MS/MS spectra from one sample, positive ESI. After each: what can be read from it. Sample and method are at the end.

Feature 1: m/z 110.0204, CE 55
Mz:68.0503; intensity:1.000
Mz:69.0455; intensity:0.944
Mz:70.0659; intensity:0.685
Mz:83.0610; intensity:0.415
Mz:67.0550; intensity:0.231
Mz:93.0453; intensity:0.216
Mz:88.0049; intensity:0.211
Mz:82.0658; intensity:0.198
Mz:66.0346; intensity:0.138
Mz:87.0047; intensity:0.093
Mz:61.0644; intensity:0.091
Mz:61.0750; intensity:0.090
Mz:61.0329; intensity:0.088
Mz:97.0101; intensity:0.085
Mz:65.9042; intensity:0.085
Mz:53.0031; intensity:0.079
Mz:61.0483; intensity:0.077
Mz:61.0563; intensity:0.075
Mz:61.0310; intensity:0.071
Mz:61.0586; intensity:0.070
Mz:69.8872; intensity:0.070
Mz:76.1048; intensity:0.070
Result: Not annotated. It comes off at 12.7 min.

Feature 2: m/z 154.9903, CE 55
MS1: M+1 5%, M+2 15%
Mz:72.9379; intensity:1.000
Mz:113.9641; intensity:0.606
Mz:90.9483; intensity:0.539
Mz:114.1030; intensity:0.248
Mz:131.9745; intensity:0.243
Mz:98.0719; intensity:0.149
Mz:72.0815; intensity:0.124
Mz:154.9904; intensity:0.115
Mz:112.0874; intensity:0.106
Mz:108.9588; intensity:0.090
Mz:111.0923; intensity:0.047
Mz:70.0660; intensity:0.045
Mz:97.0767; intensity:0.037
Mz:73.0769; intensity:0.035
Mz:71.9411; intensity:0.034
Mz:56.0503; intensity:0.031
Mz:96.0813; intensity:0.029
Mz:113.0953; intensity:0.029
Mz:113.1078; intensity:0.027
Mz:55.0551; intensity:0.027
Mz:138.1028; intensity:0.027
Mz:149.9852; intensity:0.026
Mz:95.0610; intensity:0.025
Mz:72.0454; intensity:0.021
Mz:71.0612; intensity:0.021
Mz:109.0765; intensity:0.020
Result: Unknown. It comes off at 12.8 min.

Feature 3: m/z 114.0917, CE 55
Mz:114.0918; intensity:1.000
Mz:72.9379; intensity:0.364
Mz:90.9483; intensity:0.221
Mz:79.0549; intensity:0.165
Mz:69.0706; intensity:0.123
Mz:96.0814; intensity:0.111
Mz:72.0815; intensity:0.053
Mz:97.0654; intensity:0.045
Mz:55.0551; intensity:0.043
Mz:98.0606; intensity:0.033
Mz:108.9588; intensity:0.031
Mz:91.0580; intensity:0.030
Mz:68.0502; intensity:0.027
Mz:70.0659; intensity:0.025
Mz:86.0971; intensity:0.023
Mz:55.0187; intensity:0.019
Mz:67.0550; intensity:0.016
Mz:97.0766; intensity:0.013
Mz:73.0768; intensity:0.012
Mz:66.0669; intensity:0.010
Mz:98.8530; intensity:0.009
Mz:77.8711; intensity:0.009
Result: Ion C6H12NO+, likely [M+H]+ of C6H11NO; structure open. The spectrum may be mixed. It comes off at 12.8 min.

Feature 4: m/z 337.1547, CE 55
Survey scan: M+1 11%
Mz:179.0858; intensity:1.000; label:C14H11+ loss of C6H10N2O3
Mz:81.0705; intensity:0.850; label:C6H9+
Mz:95.0861; intensity:0.833; label:C7H11+
Mz:67.0550; intensity:0.809; label:C5H7+
Mz:178.0779; intensity:0.788; label:C14H10+•
Mz:69.0707; intensity:0.647; label:C5H9+
Mz:55.0551; intensity:0.484; label:C4H7+
Mz:83.0861; intensity:0.371; label:C6H11+
Mz:109.1016; intensity:0.299; label:C8H13+
Mz:57.0707; intensity:0.270; label:C4H9+
Mz:93.0704; intensity:0.259; label:C7H9+
Mz:97.1018; intensity:0.195; label:C7H13+
Mz:96.0893; intensity:0.182
Mz:79.0551; intensity:0.148; label:C6H7+
Mz:91.0548; intensity:0.146; label:C7H7+
Mz:97.0654; intensity:0.146; label:C6H9O+
Mz:105.0702; intensity:0.129; label:C8H9+
Mz:107.0861; intensity:0.127; label:C8H11+
Mz:135.1170; intensity:0.123; label:C10H15+
Mz:304.8657; intensity:0.120
Mz:100.0761; intensity:0.117; label:C5H10NO+
Mz:71.0862; intensity:0.116; label:C5H11+
Mz:119.0859; intensity:0.098; label:C9H11+
Mz:121.1013; intensity:0.086; label:C9H13+
Mz:123.1173; intensity:0.086; label:C9H15+
Mz:72.0816; intensity:0.081; label:C4H10N+
Mz:68.0584; intensity:0.079
Mz:82.0739; intensity:0.077
Result: Tentative composition C20H21N2O3+. This spectrum alone may not be enough to confirm it. It comes off at 12.8 min.
Chance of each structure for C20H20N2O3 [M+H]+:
- COc1cc(C=CC(=O)NCCc2c[nH]c3ccccc23)ccc1O: 40%
- none of these: 60%

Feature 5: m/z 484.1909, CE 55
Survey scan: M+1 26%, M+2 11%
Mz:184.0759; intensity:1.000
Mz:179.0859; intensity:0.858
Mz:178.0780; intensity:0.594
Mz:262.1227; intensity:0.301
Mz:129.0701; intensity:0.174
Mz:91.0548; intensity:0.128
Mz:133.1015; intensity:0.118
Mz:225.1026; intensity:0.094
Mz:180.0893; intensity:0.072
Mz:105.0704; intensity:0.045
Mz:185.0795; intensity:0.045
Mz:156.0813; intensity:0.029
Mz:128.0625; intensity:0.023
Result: Fragments with one fitting formula: 133.1015 C10H13+, 129.0701 C10H9+, 91.0548 C7H7+. It comes off at 12.8 min.

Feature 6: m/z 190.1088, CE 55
Mz:110.0716; intensity:1.000; label:C5H8N3+ loss of C4H4N2
Mz:149.0235; intensity:0.910
Mz:122.0716; intensity:0.907; label:C6H8N3+ loss of C3H4N2
Mz:131.0857; intensity:0.883
Mz:91.0549; intensity:0.800
Mz:148.0871; intensity:0.796; label:C8H10N3+ loss of CH2N2
Mz:173.0824; intensity:0.729; label:C9H9N4+ loss of NH3
Mz:147.1172; intensity:0.699
Mz:121.0763; intensity:0.607; label:C7H9N2+ loss of C2H3N3
Mz:94.0654; intensity:0.605; label:C6H8N+ loss of C3H4N4
Mz:149.0819; intensity:0.602; label:C7H9N4+ loss of C2H3N
Mz:105.0704; intensity:0.579
Mz:169.0347; intensity:0.569
Mz:133.1012; intensity:0.557
Mz:109.0765; intensity:0.547; label:C6H9N2+ loss of C3H3N3
Mz:80.8786; intensity:0.540
Mz:150.0901; intensity:0.540; label:C7H10N4+•
Mz:101.8517; intensity:0.521
Mz:107.1211; intensity:0.518
Mz:119.0859; intensity:0.503
Mz:95.0861; intensity:0.494
Mz:108.0561; intensity:0.489; label:C5H6N3+ loss of C4H6N2
Mz:175.1618; intensity:0.473
Mz:126.8271; intensity:0.472
Result: Tentative composition C9H12N5+. It comes off at 12.8 min.

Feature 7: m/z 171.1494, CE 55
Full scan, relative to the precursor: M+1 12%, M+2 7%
Mz:72.0452; intensity:1.000; label:C3H6NO+ loss of C6H13N
Mz:89.0716; intensity:0.503; label:C3H9N2O+ loss of C6H10
Mz:93.0579; intensity:0.324; label:C6H7N+•
Mz:83.0862; intensity:0.267; label:C6H11+ loss of C3H8N2O
Mz:55.0551; intensity:0.262; label:C4H7+ loss of C5H12N2O
Mz:171.1491; intensity:0.194; label:precursor
Mz:148.9772; intensity:0.119
Mz:92.0501; intensity:0.106; label:C6H6N+ loss of C3H13NO
Mz:72.0815; intensity:0.088; label:C4H10N+ loss of C5H9NO
Mz:69.0706; intensity:0.087; label:C5H9+ loss of C4H10N2O
Mz:67.0550; intensity:0.060; label:C5H7+ loss of C4H12N2O
Mz:144.0805; intensity:0.058
Mz:66.0712; intensity:0.048
Mz:62.9297; intensity:0.045
Mz:66.0170; intensity:0.044
Mz:121.0727; intensity:0.042
Mz:111.0916; intensity:0.041; label:C6H11N2+ loss of C3H8O
Mz:111.0268; intensity:0.040
Result: Ion C9H19N2O+, likely [M+H]+ of C9H18N2O; structure open. It comes off at 12.8 min.
Chance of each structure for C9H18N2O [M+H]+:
- 3-Cyclohexyl-1,1-dimethylurea, CN(C)C(=O)NC1CCCCC1: 17%
- none of these: 83%

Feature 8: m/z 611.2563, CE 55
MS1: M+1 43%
Mz:179.0859; intensity:1.000; label:C14H11+
Mz:178.0779; intensity:0.492; label:C14H10+•
Mz:167.0858; intensity:0.333; label:C13H11+
Mz:121.0652; intensity:0.276; label:C8H9O+
Mz:195.0807; intensity:0.238; label:C14H11O+
Mz:164.0709; intensity:0.097; label:C9H10NO2+
Mz:196.0840; intensity:0.071
Mz:91.0580; intensity:0.065
Mz:206.8304; intensity:0.065
Mz:180.0897; intensity:0.055
Mz:168.0891; intensity:0.054
Mz:304.8656; intensity:0.054
Mz:180.9796; intensity:0.041
Mz:93.0705; intensity:0.037
Mz:165.0698; intensity:0.034
Mz:60.8879; intensity:0.030
Mz:220.8614; intensity:0.028
Mz:304.8848; intensity:0.027
Mz:424.3922; intensity:0.025
Mz:89.9020; intensity:0.025
Result: Tentative composition C39H35N2O5+. It comes off at 12.9 min.

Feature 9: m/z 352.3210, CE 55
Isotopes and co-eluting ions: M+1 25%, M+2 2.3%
Mz:77.0424; intensity:1.000
Mz:95.0862; intensity:0.769; label:C7H11+
Mz:93.0372; intensity:0.749
Mz:81.0706; intensity:0.743; label:C6H9+
Mz:67.0550; intensity:0.698; label:C5H7+
Mz:91.0580; intensity:0.647
Mz:75.0268; intensity:0.562
Mz:69.0707; intensity:0.452; label:C5H9+
Mz:61.0113; intensity:0.412
Mz:59.0320; intensity:0.358
Mz:55.0551; intensity:0.351; label:C4H7+
Mz:73.0475; intensity:0.316
Mz:83.0862; intensity:0.304; label:C6H11+
Mz:79.0216; intensity:0.292
Mz:109.1017; intensity:0.275; label:C8H13+
Mz:93.0705; intensity:0.250; label:C7H9+
Mz:57.0708; intensity:0.208; label:C4H9+
Mz:79.0550; intensity:0.201; label:C6H7+
Mz:304.8705; intensity:0.185
Mz:71.0863; intensity:0.162; label:C5H11+
Mz:202.1711; intensity:0.151
Mz:107.0859; intensity:0.149; label:C8H11+
Mz:83.0497; intensity:0.149; label:C5H7O+
Mz:55.0187; intensity:0.144; label:C3H3O+
Mz:100.0582; intensity:0.138
Mz:202.1831; intensity:0.136
Mz:121.1014; intensity:0.115; label:C9H13+
Mz:97.1017; intensity:0.108; label:C7H13+
Result: Tentative composition C22H42NO2+. It comes off at 12.9 min.

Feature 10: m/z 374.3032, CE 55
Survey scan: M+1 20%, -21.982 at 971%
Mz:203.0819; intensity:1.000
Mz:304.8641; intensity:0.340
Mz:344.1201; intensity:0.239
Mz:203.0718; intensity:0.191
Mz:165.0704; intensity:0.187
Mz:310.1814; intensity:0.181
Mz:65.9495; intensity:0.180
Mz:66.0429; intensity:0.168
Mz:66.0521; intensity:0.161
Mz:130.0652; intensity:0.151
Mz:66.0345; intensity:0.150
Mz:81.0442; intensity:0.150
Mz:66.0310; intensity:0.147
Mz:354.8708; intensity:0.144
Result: Tentative composition C22H41NNaO2+. This ion alone may not settle the call. It comes off at 12.9 min.

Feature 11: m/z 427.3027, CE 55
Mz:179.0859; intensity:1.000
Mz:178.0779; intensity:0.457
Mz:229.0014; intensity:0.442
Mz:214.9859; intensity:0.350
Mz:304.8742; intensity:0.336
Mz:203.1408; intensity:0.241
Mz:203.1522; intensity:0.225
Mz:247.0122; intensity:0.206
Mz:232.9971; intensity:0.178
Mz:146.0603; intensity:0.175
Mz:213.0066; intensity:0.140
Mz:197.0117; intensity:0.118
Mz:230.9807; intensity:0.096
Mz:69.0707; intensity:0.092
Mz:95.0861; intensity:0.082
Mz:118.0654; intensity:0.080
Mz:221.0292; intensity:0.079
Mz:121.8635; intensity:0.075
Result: Fragments with one fitting formula: 146.0603 C9H8NO+, 118.0654 C8H8N+, 95.0861 C7H11+. The spectrum may be mixed. It comes off at 12.9 min.

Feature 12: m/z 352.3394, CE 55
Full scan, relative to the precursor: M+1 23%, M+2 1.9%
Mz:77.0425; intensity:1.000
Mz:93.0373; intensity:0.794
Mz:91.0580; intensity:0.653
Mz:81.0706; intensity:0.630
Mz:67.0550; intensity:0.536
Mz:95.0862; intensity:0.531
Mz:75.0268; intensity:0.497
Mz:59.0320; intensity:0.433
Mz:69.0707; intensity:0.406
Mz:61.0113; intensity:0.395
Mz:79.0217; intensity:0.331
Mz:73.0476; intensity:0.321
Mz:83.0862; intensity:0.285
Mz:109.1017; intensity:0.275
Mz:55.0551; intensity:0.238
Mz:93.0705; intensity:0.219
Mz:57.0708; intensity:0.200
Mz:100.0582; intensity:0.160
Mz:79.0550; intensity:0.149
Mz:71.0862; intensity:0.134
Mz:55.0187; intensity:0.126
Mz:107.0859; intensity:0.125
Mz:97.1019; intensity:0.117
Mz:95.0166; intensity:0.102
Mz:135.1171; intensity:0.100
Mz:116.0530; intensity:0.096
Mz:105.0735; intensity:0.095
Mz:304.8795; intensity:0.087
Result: Fragments with one fitting formula: 135.1171 C10H15+, 109.1017 C8H13+, 107.0859 C8H11+, 97.1019 C7H13+, 95.0862 C7H11+, 93.0705 C7H9+, 83.0862 C6H11+, 81.0706 C6H9+, 79.0550 C6H7+, 71.0862 C5H11+. It comes off at 12.9 min.

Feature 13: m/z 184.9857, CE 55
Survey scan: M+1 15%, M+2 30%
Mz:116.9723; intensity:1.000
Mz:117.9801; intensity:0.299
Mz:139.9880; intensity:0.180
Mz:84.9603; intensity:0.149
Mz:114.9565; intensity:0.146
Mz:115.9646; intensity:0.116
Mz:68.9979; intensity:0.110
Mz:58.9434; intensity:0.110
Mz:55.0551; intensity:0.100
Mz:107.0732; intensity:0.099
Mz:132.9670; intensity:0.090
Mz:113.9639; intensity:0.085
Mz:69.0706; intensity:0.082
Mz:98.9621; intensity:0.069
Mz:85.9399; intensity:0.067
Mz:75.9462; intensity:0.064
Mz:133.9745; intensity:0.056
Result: Reads as inorganic or metal-containing ion. It comes off at 12.9 min.

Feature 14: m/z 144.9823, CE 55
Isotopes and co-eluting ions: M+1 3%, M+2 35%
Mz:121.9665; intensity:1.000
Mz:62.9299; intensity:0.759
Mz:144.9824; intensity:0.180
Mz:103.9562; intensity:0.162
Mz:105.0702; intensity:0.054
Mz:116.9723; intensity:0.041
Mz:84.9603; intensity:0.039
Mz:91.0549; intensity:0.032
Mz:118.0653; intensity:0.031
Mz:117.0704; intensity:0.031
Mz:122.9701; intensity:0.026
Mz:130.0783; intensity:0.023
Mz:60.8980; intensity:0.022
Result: Reads as inorganic or metal-containing ion. It comes off at 12.9 min.

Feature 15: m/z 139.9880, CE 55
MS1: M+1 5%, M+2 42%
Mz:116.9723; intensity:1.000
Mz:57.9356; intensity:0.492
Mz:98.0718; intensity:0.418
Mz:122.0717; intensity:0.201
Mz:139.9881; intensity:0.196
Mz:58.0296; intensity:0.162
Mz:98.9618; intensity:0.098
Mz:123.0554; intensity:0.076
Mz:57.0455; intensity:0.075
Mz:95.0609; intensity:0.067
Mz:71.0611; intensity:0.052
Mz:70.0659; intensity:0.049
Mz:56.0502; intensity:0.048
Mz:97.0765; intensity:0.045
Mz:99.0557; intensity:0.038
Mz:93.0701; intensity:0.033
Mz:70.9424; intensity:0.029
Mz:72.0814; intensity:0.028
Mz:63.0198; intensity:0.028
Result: Unassigned. It comes off at 12.9 min.

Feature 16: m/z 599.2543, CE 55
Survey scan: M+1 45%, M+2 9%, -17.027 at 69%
Mz:179.0857; intensity:1.000; label:C14H11+
Mz:178.0779; intensity:0.398; label:C14H10+•
Mz:121.0651; intensity:0.324; label:C8H9O+
Mz:164.0708; intensity:0.110; label:C9H10NO2+
Mz:180.0890; intensity:0.073
Mz:93.0704; intensity:0.036
Mz:103.0548; intensity:0.022
Result: Tentative composition C38H35N2O5+. It comes off at 12.9 min.
Chance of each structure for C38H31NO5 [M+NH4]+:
- O=C(NCCc1ccc(OC(=O)OCC2c3ccccc3-c3ccccc32)cc1)OCC1c2ccccc2-c2ccccc21 (in silico): 13%
- none of these: 87%

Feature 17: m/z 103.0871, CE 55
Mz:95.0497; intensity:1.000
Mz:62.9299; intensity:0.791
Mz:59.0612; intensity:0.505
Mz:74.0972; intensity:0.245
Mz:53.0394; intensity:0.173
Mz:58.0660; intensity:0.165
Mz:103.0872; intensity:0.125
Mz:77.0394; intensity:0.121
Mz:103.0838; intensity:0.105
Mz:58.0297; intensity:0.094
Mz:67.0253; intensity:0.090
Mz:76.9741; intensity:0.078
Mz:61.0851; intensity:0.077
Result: Tentative composition C4H11N2O+. The spectrum may be mixed. It comes off at 13.0 min.

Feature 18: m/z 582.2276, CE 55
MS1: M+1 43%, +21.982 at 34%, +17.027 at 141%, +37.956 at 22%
Mz:179.0858; intensity:1.000; label:C14H11+
Mz:178.0779; intensity:0.561; label:C14H10+•
Mz:121.0651; intensity:0.407; label:C8H9O+
Mz:164.0708; intensity:0.102; label:C9H10NO2+
Mz:180.0891; intensity:0.079
Mz:93.0705; intensity:0.061; label:C7H9+
Mz:103.0547; intensity:0.037
Mz:91.0549; intensity:0.031
Result: Ion C38H32NO5+, likely [M+H]+ of C38H31NO5; structure open. It comes off at 13.0 min.

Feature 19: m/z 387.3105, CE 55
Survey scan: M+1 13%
Mz:57.0344; intensity:1.000; label:C3H5O+
Mz:165.0702; intensity:0.770
Mz:57.0708; intensity:0.641; label:C4H9+
Mz:75.0448; intensity:0.480; label:C3H7O2+
Mz:193.0650; intensity:0.379
Mz:95.0860; intensity:0.379; label:C7H11+
Mz:71.0862; intensity:0.308; label:C5H11+
Mz:81.0706; intensity:0.308; label:C6H9+
Mz:67.0550; intensity:0.240; label:C5H7+
Mz:194.0721; intensity:0.214
Mz:304.8628; intensity:0.208
Mz:304.8817; intensity:0.208
Mz:179.0857; intensity:0.159
Mz:109.1015; intensity:0.143; label:C8H13+
Mz:65.9650; intensity:0.125
Mz:152.1951; intensity:0.122
Mz:52.0563; intensity:0.114
Mz:129.8271; intensity:0.108
Mz:105.9988; intensity:0.107
Mz:266.8343; intensity:0.105
Mz:65.9230; intensity:0.103
Mz:174.0273; intensity:0.099
Mz:261.2837; intensity:0.095
Mz:65.9251; intensity:0.093
Mz:101.0053; intensity:0.091
Mz:79.0264; intensity:0.089
Result: Ion C22H43O5+, likely [M+H]+ of C22H42O5; structure open. It comes off at 13.0 min.

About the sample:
Source: Bacteroides thetaiotaomicron
MS platform: Thermo Q-Exactive HF
Run details: treatment: 13C-labelled inulin tracer; strain: ATCC 29148; material: microbial cells; method: Fmoc-derivatization-LC-HRMS; time: 24 h; sample source: Bacteroides thetaiotaomicron cells
Data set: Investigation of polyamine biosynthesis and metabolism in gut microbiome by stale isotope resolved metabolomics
